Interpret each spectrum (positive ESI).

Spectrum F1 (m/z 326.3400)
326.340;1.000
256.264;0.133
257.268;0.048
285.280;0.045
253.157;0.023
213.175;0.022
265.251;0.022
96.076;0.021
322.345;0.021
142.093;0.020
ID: [M+H]+ of C21H43NO; a weak lead is amylamine-C16:0, CCCCCCCCCCCCCCCC(=O)NCCCCC or something close to it. RT 8.2 min.

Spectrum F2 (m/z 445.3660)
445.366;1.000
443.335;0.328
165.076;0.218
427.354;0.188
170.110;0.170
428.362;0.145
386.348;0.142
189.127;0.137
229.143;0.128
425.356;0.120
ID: Best ion formula, uncertain: C29H49O3+. This scan alone may not settle the call. RT 8.7 min.

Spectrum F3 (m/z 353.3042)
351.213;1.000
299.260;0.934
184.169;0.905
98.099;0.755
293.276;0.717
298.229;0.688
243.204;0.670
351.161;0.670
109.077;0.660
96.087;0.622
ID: Best ion formula, uncertain: C22H41O3+. This scan alone may not settle the call. RT 8.3 min.

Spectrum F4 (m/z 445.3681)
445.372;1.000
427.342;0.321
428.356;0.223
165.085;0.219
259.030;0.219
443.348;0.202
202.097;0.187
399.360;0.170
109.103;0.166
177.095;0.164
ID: Best ion formula, uncertain: C29H49O3+. This scan alone may not settle the call. Much of the strong signal is not assigned to this ion. RT 8.6 min.

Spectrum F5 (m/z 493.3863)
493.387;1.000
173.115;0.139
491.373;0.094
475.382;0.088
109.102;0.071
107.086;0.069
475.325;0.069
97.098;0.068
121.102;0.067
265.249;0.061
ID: Small ions: 121.102 C9H13+, 109.102 C8H13+, 107.086 C8H11+. RT 8.3 min.

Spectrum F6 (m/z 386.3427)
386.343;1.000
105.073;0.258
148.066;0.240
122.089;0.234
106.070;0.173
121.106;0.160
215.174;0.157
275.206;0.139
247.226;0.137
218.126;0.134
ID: Best ion formula, uncertain: C26H44NO+. This scan alone may not settle the call. Much of the strong signal is not assigned to this ion. RT 8.2 min.

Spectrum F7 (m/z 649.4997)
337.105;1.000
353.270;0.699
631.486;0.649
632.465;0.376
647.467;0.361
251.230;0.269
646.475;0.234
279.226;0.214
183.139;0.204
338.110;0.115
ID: Best ion formula, uncertain: C39H69O7+. RT 8.7 min.

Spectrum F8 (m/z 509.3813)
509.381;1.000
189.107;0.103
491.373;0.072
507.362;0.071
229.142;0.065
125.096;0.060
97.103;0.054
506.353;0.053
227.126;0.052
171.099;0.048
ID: Best ion formula, uncertain: C30H53O6+. This scan alone may not settle the call. RT 7.9 min.

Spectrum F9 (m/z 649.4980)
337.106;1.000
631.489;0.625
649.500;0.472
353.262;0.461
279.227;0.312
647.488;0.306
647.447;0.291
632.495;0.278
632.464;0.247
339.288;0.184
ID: Mass differences fit H2O to 631.489. RT 8.7 min.

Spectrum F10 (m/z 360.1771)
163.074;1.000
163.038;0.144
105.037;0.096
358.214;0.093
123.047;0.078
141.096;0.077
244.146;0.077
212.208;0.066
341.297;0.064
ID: [M+NH4]+ of C20H22O5; a weak lead is Di(propylene glycol) dibenzoate, CC(COCC(C)OC(=O)c1ccccc1)OC(=O)c1ccccc1 or something close to it. RT 8.9 min.
Peaks:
- 163.038 = C9H7O3+
- 163.074 = C10H11O2+
Candidates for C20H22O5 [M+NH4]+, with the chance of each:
- Di(propylene glycol) dibenzoate, CC(COCC(C)OC(=O)c1ccccc1)OC(=O)c1ccccc1 (27%)
- none of these (73%)

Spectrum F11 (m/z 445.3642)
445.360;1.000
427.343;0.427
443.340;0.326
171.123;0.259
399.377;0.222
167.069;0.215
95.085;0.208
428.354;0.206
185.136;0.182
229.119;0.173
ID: Not annotated. RT 8.6 min.

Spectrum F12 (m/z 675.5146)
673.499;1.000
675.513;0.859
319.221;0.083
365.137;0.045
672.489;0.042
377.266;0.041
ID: Best ion formula, uncertain: C39H72NaO7+. RT 8.5 min.

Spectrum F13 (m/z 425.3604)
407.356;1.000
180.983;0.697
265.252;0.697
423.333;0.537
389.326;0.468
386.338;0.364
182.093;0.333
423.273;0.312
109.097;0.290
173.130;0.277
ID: Best ion formula, uncertain: C26H49O4+. Much of the strong signal is not assigned to this ion. RT 8.5 min.

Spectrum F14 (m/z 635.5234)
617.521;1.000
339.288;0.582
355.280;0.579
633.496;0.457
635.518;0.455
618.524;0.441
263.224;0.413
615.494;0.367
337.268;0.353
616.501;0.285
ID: Best ion formula, uncertain: C39H71O6+. RT 8.9 min.

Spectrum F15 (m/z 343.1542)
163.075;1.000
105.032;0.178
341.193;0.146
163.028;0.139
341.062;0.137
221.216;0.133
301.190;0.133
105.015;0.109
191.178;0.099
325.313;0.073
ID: [M+H]+ of C20H22O5, probably Di(propylene glycol) dibenzoate, CC(COCC(C)OC(=O)c1ccccc1)OC(=O)c1ccccc1. This scan alone may not settle the call. RT 8.4 min.
Peaks:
- 105.032 = C7H5O+ benzoyl
- 163.075 = C10H11O2+
Candidates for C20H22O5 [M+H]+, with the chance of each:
- Di(propylene glycol) dibenzoate, CC(COCC(C)OC(=O)c1ccccc1)OC(=O)c1ccccc1 (76%)
- 2-(2-benzoyloxypropoxy)propyl benzoate, CC(COC(=O)c1ccccc1)OCC(C)OC(=O)c1ccccc1 (5%)
- 3-(3-benzoyloxypropoxy)propyl benzoate, O=C(OCCCOCCCOC(=O)c1ccccc1)c1ccccc1 (4%)
- none of these (15%)

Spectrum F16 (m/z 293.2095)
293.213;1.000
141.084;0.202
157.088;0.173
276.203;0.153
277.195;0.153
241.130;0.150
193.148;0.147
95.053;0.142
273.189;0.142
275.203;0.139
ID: Best ion formula, uncertain: C18H29O3+. This scan alone may not settle the call. RT 8.6 min.

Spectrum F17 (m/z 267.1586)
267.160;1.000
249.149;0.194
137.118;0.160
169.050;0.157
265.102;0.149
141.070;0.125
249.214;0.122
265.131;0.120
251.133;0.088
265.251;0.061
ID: Best ion formula, uncertain: C15H23O4+. This scan alone may not settle the call. RT 8.7 min.

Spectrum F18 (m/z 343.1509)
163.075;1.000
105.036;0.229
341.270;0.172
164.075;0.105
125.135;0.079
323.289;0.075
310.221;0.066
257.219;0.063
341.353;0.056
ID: [M+H]+ of C20H22O5, probably Di(propylene glycol) dibenzoate, CC(COCC(C)OC(=O)c1ccccc1)OC(=O)c1ccccc1. This scan alone may not settle the call. RT 8.7 min.
Peaks:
- 163.075 = C10H11O2+
Candidates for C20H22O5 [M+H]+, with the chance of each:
- Di(propylene glycol) dibenzoate, CC(COCC(C)OC(=O)c1ccccc1)OC(=O)c1ccccc1 (74%)
- 3-(3-benzoyloxypropoxy)propyl benzoate, O=C(OCCCOCCCOC(=O)c1ccccc1)c1ccccc1 (6%)
- 2-(2-benzoyloxypropoxy)propyl benzoate, CC(COC(=O)c1ccccc1)OCC(C)OC(=O)c1ccccc1 (5%)
- none of these (15%)

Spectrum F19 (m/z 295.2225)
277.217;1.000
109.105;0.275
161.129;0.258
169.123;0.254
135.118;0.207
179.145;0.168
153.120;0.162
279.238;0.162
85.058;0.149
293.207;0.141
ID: The ion is C18H31O3+. This scan alone may not settle the call. RT 8.4 min.

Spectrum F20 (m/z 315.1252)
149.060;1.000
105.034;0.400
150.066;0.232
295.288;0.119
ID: [M+H]+ of C18H18O5, probably Diethylene glycol dibenzoate, O=C(OCCOCCOC(=O)c1ccccc1)c1ccccc1. RT 8.8 min.
Peaks:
- 105.034 = C7H5O+ benzoyl
- 149.060 = C9H9O2+
Candidates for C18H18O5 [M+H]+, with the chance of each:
- Diethylene glycol dibenzoate, O=C(OCCOCCOC(=O)c1ccccc1)c1ccccc1 (89%)
- none of these (11%)

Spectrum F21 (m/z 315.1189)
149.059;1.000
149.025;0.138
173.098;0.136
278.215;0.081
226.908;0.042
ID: Tentatively Diethylene glycol dibenzoate, O=C(OCCOCCOC(=O)c1ccccc1)c1ccccc1 (C18H18O5, [M+H]+). This scan alone may not settle the call. RT 8.8 min.
Peaks:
- 149.025 = C8H5O3+
- 149.059 = C9H9O2+
- 173.098 = C12H13O+
Candidates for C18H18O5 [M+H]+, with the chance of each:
- Diethylene glycol dibenzoate, O=C(OCCOCCOC(=O)c1ccccc1)c1ccccc1 (53%)
- none of these (47%)

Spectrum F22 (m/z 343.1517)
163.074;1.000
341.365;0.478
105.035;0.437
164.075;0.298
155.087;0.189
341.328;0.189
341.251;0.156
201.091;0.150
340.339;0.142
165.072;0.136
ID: Tentatively Di(propylene glycol) dibenzoate, CC(COCC(C)OC(=O)c1ccccc1)OC(=O)c1ccccc1 (C20H22O5, [M+H]+). Much of the strong signal is not assigned to this ion. RT 8.5 min.

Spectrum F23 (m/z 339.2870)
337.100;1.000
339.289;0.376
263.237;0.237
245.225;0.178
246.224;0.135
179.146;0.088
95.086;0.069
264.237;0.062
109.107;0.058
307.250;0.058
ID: Small ions: 95.086 C7H11+. RT 7.9 min.

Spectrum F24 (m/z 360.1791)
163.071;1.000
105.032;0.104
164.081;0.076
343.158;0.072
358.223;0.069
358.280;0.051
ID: The ion is C20H26NO5+. This scan alone may not settle the call. Much of the strong signal is not assigned to this ion. RT 8.9 min.

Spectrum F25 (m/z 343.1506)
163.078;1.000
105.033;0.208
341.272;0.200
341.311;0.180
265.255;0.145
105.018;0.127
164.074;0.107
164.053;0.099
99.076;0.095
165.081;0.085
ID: Best ion formula, uncertain: C20H23O5+. This scan alone may not settle the call. Much of the strong signal is not assigned to this ion. RT 8.7 min.

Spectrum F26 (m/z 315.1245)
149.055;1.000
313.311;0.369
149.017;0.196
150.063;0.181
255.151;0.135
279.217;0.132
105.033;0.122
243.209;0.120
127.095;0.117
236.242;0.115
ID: Best ion formula, uncertain: C18H19O5+. This scan alone may not settle the call. Much of the strong signal is not assigned to this ion. RT 8.3 min.

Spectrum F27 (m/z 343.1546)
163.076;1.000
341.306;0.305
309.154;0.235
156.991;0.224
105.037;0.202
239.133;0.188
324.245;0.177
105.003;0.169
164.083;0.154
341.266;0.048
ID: [M+H]+ of C20H22O5, probably Di(propylene glycol) dibenzoate, CC(COCC(C)OC(=O)c1ccccc1)OC(=O)c1ccccc1. RT 8.7 min.

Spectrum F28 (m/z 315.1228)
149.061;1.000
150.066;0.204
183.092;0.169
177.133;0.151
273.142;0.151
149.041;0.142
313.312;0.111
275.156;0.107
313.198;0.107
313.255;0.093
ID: Best ion formula, uncertain: C18H19O5+. This scan alone may not settle the call. Much of the strong signal is not assigned to this ion. RT 8.4 min.

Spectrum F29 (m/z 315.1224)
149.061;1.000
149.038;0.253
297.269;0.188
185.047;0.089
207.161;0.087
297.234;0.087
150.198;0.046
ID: Best ion formula, uncertain: C18H19O5+. RT 8.7 min.
Peaks:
- 149.061 = C9H9O2+
Candidates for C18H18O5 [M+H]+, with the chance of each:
- Diethylene glycol dibenzoate, O=C(OCCOCCOC(=O)c1ccccc1)c1ccccc1 (16%)
- none of these (84%)

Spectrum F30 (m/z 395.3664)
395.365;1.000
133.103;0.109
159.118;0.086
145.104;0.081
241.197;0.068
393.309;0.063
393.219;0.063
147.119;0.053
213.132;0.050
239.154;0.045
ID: Best ion formula, uncertain: C29H47+. This scan alone may not settle the call. RT 8.5 min.

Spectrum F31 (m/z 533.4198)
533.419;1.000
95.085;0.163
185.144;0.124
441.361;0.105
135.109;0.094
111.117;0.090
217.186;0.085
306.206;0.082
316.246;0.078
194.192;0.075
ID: Small ions: 111.117 C8H15+. RT 8.9 min.

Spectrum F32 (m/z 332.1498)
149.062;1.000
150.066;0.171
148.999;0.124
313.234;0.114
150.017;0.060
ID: The ion is C18H22NO5+. This scan alone may not settle the call. Much of the strong signal is not assigned to this ion. RT 9.0 min.

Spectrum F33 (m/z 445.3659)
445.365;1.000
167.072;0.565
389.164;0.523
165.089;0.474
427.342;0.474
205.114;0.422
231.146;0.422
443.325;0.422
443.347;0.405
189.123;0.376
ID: Best ion formula, uncertain: C29H49O3+. This scan alone may not settle the call. Much of the strong signal is not assigned to this ion. RT 8.5 min.

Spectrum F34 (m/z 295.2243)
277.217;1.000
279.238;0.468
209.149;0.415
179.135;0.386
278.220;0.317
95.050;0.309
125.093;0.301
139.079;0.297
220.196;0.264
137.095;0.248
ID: Best ion formula, uncertain: C18H31O3+. This scan alone may not settle the call. Much of the strong signal is not assigned to this ion. RT 8.5 min.

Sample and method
Species: Homo sapiens
Mass spectrometer: maXis
Study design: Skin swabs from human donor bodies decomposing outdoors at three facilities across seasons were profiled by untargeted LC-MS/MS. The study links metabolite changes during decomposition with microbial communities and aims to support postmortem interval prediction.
Run details: extract: 80% methanol; clinical group: deceased; material: skin swab; method: reverse phase C18, positive ESI, maXis II; treatment: decomposition of donor body outdoors
Title: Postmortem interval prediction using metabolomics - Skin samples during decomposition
